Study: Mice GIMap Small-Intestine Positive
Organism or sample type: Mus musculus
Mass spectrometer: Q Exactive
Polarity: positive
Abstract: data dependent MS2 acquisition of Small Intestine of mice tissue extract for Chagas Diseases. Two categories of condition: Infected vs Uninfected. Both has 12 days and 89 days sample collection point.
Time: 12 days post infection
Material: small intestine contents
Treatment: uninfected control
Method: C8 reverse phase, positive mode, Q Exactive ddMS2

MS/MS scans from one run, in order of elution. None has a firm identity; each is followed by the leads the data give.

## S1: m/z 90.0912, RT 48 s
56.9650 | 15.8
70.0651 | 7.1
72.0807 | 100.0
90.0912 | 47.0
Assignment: Tentatively Dimethylethanolamine, CN(C)CCO or a related isomer (C4H11NO, [M+H]+). Class: Organonitrogen compounds. (p = 0.51).
Peaks: 90.0912 precursor; 72.0807 C4H10N+
Candidates for C4H11NO [M+H]+, with the chance of each: Dimethylethanolamine, CN(C)CCO: 0.49; none of these: 0.51

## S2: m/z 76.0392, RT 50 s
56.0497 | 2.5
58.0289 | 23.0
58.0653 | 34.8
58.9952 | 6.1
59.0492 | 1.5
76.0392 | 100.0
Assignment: Likely formula C2H5NO2 ([M+H]+, ion C2H6NO2+).

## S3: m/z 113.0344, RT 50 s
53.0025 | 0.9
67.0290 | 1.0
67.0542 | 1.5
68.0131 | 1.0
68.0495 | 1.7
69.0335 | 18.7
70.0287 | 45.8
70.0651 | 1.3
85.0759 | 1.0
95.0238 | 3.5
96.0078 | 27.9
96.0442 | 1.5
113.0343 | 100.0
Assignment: Tentatively Uracil, O=c1cc[nH]c(=O)[nH]1 or a related isomer (C4H4N2O2, [M+H]+). Class: Diazines. (p = 0.58).
Peaks: 113.0343 precursor; 96.0078 C4H2NO2+; 95.0238 C4H3N2O+; 70.0287 C3H4NO+
Candidates for C4H4N2O2 [M+H]+, with the chance of each: Uracil, O=c1cc[nH]c(=O)[nH]1: 0.40; none of these: 0.60

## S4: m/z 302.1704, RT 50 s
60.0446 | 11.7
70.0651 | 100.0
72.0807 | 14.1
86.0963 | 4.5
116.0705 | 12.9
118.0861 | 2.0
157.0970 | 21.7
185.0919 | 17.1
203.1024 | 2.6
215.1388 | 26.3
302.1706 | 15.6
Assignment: [M+H]+ of C13H23N3O5; probably Ser-Pro-Val, CC(C)C(NC(=O)C1CCCN1C(=O)C(N)CO)C(=O)O or a near isomer. Class: Carboxylic acids and derivatives. (p = 0.73).
Peaks: 302.1706 precursor; 215.1388 C10H19N2O3+; 185.0919 C8H13N2O3+; 157.0970 C7H13N2O2+; 116.0705 C5H10NO2+; 86.0963 C5H12N+; 72.0807 C4H10N+; 70.0651 C4H8N+; 60.0446 C2H6NO+
Candidates for C13H23N3O5 [M+H]+, with the chance of each: Ser-Pro-Val, CC(C)C(NC(=O)C1CCCN1C(=O)C(N)CO)C(=O)O: 0.73; none of these: 0.27

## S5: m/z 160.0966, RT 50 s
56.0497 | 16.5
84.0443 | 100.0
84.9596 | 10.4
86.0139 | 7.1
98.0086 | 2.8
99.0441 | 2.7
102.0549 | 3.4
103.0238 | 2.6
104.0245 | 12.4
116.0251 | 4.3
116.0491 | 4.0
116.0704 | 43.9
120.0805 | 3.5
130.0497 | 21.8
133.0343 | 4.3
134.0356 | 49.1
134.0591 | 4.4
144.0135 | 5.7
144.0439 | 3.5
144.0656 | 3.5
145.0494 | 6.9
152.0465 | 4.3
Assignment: Ion formula probably C7H14NO3+. (p = 0.88).
Peaks: 130.0497 C5H8NO3+; 116.0704 C5H10NO2+; 84.0443 C4H6NO+; 56.0497 C3H6N+

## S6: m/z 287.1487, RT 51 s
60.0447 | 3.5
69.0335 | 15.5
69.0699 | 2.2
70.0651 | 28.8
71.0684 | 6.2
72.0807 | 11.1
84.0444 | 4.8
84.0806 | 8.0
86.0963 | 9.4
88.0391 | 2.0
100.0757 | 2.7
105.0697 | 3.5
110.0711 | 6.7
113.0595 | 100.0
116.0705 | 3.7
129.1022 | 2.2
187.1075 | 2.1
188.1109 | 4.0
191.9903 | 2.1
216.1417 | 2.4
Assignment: Small ions: 113.0595 C6H9O2+, 110.0711 C5H8N3+, 86.0963 C5H12N+, 84.0806 C5H10N+, 72.0807 C4H10N+, 70.0651 C4H8N+, 69.0335 C4H5O+. Formula: undetermined. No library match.

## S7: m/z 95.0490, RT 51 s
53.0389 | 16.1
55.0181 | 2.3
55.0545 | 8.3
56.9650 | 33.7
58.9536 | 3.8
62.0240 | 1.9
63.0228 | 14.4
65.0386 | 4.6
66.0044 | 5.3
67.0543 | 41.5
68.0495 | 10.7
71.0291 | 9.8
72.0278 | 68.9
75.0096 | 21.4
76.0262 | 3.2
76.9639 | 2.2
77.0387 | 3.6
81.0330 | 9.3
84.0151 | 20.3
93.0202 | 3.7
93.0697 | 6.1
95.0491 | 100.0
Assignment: Ion formula C6H7O+; adduct and structure open. A better scan would help confirm this.

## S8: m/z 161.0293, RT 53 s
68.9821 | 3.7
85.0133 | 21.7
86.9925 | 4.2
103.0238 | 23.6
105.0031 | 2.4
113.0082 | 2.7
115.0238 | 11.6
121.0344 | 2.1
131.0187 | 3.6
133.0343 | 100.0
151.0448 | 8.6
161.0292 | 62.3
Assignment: Reads as magnesium adduct ion (MgC4H9O5+). (p = 0.59)

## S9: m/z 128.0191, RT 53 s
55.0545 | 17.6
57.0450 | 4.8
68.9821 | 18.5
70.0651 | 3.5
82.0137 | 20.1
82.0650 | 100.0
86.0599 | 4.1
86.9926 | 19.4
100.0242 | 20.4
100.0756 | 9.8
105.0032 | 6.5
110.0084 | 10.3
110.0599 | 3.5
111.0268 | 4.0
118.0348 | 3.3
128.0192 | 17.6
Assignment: Reads as magnesium adduct ion (MgC3H6NO3+). A better scan would help confirm this. (p = 0.85)

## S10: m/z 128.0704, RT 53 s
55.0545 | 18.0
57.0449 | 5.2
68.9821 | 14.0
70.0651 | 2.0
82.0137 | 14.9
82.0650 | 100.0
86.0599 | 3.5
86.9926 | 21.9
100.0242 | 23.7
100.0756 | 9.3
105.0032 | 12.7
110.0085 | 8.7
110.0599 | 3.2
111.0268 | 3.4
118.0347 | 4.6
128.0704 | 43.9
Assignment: Likely formula C6H9NO2 ([M+H]+, ion C6H10NO2+). (p = 0.85).
Peaks: 128.0704 precursor; 100.0756 C5H10NO+; 82.0650 C5H8N+; 55.0545 C4H7+
Candidates for C6H9NO2 [M+H]+, with the chance of each: 2,3,4,5-tetrahydropyridine-2-carboxylic acid, O=C(O)C1CCCC=N1: 0.15; none of these: 0.85

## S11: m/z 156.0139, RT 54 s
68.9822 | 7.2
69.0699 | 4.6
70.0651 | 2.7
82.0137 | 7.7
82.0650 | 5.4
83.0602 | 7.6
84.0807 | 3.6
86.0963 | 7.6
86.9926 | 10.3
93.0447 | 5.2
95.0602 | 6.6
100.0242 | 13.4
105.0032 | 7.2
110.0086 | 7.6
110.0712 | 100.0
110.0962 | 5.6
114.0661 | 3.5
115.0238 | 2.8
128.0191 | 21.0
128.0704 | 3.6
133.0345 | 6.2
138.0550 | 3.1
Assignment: Neutral losses: CO to 128.0191. Formula: undetermined. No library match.

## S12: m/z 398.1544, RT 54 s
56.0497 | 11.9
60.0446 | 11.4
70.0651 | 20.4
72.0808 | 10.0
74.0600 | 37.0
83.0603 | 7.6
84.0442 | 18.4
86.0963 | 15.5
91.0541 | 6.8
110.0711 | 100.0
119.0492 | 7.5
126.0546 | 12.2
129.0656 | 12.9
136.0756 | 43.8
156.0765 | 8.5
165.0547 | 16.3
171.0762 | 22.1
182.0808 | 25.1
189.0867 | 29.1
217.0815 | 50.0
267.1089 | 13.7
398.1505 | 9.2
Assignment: Tentatively Thr-Asp-Tyr, CC(O)C(N)C(=O)NC(CC(=O)O)C(=O)NC(Cc1ccc(O)cc1)C(=O)O or a related isomer (C17H23N3O8, [M+H]+). Class: Polypeptides. (p = 0.56).
Peaks: 398.1505 precursor; 267.1089 C13H17NO5+•; 217.0815 C8H13N2O5+; 189.0867 C7H13N2O4+; 182.0808 C9H12NO3+; 171.0762 C7H11N2O3+; 165.0547 C9H9O3+; 156.0765 C6H10N3O2+; 136.0756 C8H10NO+; 129.0656 C5H9N2O2+; 126.0546 C6H8NO2+; 119.0492 C8H7O+; 110.0711 C5H8N3+; 91.0541 C7H7+; 86.0963 C5H12N+; 84.0442 C4H6NO+; 83.0603 C4H7N2+; 74.0600 C3H8NO+; 72.0808 C4H10N+; 70.0651 C4H8N+; 60.0446 C2H6NO+; 56.0497 C3H6N+
Candidates for C17H23N3O8 [M+H]+, with the chance of each: Thr-Asp-Tyr, CC(O)C(N)C(=O)NC(CC(=O)O)C(=O)NC(Cc1ccc(O)cc1)C(=O)O: 0.56; none of these: 0.44

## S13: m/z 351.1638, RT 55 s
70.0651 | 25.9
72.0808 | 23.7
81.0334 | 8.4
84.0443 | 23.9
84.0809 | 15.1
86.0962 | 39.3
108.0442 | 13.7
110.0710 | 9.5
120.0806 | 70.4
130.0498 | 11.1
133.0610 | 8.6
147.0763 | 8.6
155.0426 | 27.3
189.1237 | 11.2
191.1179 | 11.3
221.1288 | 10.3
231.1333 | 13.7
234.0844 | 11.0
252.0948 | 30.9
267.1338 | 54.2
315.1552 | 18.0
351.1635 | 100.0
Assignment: Ion formula probably C14H24N4NaO5+. Another ion of the same compound would help confirm this. (p = 0.67).
Peaks: 351.1635 precursor; 267.1338 C13H19N2O4+; 252.0948 C9H15N3NaO4+; 234.0844 C9H13N3NaO3+; 231.1333 C10H19N2O4+; 221.1288 C12H17N2O2+; 191.1179 C11H15N2O+; 155.0426 C4H8N2NaO3+; 147.0763 C5H11N2O3+; 133.0610 C4H9N2O3+; 130.0498 C5H8NO3+; 120.0806 C8H10N+; 110.0710 C5H8N3+; 108.0442 C6H6NO+; 86.0962 C5H12N+; 84.0809 C5H10N+; 84.0443 C4H6NO+; 81.0334 C5H5O+; 72.0808 C4H10N+; 70.0651 C4H8N+

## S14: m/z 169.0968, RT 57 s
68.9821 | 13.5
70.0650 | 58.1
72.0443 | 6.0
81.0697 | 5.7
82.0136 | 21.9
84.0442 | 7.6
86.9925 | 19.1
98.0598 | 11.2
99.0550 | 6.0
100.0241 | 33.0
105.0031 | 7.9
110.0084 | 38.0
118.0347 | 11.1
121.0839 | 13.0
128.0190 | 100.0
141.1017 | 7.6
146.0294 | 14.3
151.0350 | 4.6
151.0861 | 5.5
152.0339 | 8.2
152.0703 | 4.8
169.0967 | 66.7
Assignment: Ion formula C8H13N2O2+; adduct and structure open. A better scan would help confirm this. Some main peaks are unassigned, so the spectrum may be mixed.

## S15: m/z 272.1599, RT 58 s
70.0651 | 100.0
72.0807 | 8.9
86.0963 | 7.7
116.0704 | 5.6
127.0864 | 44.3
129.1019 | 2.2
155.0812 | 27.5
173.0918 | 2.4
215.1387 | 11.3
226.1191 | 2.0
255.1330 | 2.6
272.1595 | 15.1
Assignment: Tentatively Gly-Pro-Val, CC(C)C(NC(=O)C1CCCN1C(=O)CN)C(=O)O or a related isomer (C12H21N3O4, [M+H]+). Class: Polypeptides. (p = 0.68).
Peaks: 272.1595 precursor; 215.1387 C10H19N2O3+; 155.0812 C7H11N2O2+; 127.0864 C6H11N2O+; 116.0704 C5H10NO2+; 86.0963 C5H12N+; 72.0807 C4H10N+; 70.0651 C4H8N+
Candidates for C12H21N3O4 [M+H]+, with the chance of each: Gly-Pro-Val, CC(C)C(NC(=O)C1CCCN1C(=O)CN)C(=O)O: 0.68; none of these: 0.32

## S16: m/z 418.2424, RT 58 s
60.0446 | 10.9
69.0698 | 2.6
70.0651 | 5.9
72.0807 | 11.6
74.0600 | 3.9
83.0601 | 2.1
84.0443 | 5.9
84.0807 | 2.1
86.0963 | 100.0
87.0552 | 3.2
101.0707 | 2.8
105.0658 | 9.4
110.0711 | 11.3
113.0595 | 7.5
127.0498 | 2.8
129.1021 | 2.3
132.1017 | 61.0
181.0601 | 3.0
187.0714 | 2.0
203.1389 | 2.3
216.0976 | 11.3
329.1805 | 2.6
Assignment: Ion formula probably C20H36NO8+. (p = 0.57).
Peaks: 132.1017 C6H14NO2+; 113.0595 C6H9O2+; 86.0963 C5H12N+; 84.0443 C4H6NO+; 72.0807 C4H10N+; 70.0651 C4H8N+; 60.0446 C2H6NO+

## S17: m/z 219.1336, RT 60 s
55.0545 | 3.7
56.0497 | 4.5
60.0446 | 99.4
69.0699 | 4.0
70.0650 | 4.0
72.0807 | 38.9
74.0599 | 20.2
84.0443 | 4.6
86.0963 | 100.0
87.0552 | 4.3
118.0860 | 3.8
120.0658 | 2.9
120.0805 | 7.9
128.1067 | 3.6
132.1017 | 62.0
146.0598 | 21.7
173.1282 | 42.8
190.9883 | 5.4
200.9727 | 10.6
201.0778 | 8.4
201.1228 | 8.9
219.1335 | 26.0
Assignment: Likely formula C9H18N2O4 ([M+H]+, ion C9H19N2O4+). Class: Carboxylic acids and derivatives. (p = 0.98).
Peaks: 219.1335 precursor; 201.1228 C9H17N2O3+; 173.1282 C8H17N2O2+; 132.1017 C6H14NO2+; 120.0805 C8H10N+; 87.0552 C3H7N2O+; 86.0963 C5H12N+; 84.0443 C4H6NO+; 74.0599 C3H8NO+; 72.0807 C4H10N+; 69.0699 C5H9+; 60.0446 C2H6NO+; 56.0497 C3H6N+
Candidates for C9H18N2O4 [M+H]+, with the chance of each: Serylleucine, CC(C)CC(NC(=O)C(N)CO)C(=O)O: 0.30; Ser-Ile, CCC(C)C(NC(=O)C(N)CO)C(=O)O: 0.13; none of these: 0.57

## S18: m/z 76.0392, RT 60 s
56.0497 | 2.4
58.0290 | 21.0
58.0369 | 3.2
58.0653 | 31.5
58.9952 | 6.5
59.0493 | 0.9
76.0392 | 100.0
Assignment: Likely formula C2H5NO2 ([M+H]+, ion C2H6NO2+).

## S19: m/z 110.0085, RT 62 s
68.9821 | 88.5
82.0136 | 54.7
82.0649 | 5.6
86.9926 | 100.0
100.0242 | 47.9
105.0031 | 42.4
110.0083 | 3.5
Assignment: Reads as magnesium adduct ion (MgC3H4NO2+). (p = 0.97)

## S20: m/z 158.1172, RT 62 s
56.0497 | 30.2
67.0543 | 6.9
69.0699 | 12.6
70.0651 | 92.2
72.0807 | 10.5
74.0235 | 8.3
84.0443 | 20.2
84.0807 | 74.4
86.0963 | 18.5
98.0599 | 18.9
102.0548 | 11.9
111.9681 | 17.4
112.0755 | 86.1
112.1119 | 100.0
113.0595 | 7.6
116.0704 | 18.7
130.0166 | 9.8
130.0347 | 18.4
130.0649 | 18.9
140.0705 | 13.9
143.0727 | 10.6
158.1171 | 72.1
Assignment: Likely formula C8H15NO2 ([M+H]+, ion C8H16NO2+). (p = 0.77).
Peaks: 158.1171 precursor; 116.0704 C5H10NO2+; 113.0595 C6H9O2+; 112.1119 C7H14N+; 112.0755 C6H10NO+; 102.0548 C4H8NO2+; 98.0599 C5H8NO+; 86.0963 C5H12N+; 84.0807 C5H10N+; 84.0443 C4H6NO+; 74.0235 C2H4NO2+; 72.0807 C4H10N+; 70.0651 C4H8N+; 69.0699 C5H9+; 67.0543 C5H7+; 56.0497 C3H6N+

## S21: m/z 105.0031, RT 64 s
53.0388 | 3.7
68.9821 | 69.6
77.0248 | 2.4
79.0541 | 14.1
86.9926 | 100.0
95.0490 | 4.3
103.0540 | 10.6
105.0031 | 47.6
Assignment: Neutral losses: H2O to 86.9926, 2 H2O to 68.9821. Formula: undetermined. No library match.

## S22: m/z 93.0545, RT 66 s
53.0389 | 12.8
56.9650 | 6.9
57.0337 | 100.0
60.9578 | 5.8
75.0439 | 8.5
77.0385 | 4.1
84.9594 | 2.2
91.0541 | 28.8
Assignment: [M+H]+ of C3H8O3, probably Glycerol, OCC(O)CO. Class: Organooxygen compounds. (p = 0.76).
Peaks: 75.0439 C3H7O2+; 57.0337 C3H5O+
Candidates for C3H8O3 [M+H]+, with the chance of each: Glycerol, OCC(O)CO: 0.76; none of these: 0.24
